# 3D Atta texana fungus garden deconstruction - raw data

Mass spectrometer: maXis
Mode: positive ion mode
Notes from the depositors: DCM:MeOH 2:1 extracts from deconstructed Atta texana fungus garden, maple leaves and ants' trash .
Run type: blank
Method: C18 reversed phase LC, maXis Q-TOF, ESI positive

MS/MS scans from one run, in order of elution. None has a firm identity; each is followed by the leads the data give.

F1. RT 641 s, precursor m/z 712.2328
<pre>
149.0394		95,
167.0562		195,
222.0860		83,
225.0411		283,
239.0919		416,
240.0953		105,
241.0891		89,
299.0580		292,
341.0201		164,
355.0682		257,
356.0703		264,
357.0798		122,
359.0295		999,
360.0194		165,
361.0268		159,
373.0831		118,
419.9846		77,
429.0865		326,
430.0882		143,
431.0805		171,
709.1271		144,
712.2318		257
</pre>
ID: Likely siloxane background ion. A better scan would help confirm this.

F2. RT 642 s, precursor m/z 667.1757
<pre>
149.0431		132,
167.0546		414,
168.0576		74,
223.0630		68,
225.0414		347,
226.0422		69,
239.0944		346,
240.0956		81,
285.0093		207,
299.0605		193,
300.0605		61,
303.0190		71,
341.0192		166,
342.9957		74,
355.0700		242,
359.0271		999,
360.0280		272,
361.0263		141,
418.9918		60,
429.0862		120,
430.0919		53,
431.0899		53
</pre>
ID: Likely siloxane background ion.

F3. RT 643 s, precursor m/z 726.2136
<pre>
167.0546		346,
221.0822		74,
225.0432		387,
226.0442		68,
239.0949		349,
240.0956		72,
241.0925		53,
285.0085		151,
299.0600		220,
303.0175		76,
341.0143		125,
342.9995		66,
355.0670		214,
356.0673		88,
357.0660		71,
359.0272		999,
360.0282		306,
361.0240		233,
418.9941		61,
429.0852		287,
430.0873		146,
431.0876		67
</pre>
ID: Likely siloxane background ion.
